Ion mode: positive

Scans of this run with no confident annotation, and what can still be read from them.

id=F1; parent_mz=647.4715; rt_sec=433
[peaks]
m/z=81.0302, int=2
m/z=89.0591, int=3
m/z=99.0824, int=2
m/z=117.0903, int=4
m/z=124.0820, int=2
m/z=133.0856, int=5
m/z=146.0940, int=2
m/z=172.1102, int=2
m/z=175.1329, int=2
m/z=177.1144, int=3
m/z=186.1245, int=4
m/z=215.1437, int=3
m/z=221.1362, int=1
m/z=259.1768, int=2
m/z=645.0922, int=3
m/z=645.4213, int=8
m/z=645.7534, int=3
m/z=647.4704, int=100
Fragments with one fitting formula: 133.0856 C6H13O3+, 89.0591 C4H9O2+.

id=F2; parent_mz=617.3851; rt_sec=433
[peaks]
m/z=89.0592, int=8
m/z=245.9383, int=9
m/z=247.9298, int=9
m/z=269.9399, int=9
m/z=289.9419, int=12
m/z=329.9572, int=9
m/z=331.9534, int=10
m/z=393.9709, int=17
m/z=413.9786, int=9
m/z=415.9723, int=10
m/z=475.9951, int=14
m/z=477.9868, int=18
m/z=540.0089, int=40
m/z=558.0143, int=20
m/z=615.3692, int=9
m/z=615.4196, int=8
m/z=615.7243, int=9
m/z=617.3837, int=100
Fragments with one fitting formula: 89.0592 C4H9O2+.

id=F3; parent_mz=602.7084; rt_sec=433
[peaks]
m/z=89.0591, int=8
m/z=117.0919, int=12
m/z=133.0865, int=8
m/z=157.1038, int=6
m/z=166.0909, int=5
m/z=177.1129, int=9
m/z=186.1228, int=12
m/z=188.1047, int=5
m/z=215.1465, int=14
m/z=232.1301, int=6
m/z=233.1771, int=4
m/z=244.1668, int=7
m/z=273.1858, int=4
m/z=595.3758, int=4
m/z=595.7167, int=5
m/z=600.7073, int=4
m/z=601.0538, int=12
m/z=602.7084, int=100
Fragments with one fitting formula: 89.0591 C4H9O2+.

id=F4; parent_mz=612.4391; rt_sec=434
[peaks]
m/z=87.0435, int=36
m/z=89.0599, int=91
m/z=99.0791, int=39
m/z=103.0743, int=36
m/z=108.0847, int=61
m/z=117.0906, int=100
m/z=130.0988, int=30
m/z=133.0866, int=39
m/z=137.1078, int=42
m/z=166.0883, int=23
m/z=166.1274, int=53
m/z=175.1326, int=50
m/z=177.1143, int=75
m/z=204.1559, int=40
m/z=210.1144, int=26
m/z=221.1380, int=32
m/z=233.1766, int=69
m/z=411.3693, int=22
Fragments with one fitting formula: 117.0906 C6H13O2+, 89.0599 C4H9O2+, 87.0435 C4H7O2+.

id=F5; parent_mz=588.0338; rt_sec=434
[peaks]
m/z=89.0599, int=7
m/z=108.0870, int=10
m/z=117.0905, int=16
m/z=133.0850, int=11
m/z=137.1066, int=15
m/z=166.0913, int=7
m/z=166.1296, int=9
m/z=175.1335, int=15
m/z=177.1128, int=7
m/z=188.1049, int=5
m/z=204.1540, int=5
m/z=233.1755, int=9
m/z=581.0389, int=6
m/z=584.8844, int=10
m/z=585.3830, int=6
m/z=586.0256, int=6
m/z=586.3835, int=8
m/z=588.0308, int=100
Fragments with one fitting formula: 137.1066 C8H13N2+, 89.0599 C4H9O2+.

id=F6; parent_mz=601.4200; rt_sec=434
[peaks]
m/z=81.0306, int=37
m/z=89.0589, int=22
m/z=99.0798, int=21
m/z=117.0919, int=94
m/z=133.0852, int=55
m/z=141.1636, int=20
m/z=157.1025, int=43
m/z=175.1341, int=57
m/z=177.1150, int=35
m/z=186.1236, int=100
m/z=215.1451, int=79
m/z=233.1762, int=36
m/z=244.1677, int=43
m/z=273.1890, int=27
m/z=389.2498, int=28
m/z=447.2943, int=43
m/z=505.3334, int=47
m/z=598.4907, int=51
Fragments with one fitting formula: 141.1636 C10H21+, 89.0589 C4H9O2+.

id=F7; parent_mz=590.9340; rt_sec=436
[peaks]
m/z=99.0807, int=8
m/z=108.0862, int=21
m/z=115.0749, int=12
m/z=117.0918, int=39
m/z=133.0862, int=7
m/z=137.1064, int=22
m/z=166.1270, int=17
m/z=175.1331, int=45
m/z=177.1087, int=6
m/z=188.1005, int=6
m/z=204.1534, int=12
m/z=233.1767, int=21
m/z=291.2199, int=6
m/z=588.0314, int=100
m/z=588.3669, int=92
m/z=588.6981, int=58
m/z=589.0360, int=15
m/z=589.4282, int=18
Fragments with one fitting formula: 137.1064 C8H13N2+, 133.0862 C6H13O3+, 99.0807 C6H11O+.

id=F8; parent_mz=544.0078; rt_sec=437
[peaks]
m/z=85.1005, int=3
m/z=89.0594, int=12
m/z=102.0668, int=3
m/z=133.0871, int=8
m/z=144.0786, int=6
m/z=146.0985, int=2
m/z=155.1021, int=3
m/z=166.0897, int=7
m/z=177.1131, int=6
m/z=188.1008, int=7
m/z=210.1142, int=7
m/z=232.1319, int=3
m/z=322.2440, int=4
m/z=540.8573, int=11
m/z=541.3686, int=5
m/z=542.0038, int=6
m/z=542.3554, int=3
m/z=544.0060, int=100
Fragments with one fitting formula: 89.0594 C4H9O2+, 85.1005 C6H13+.
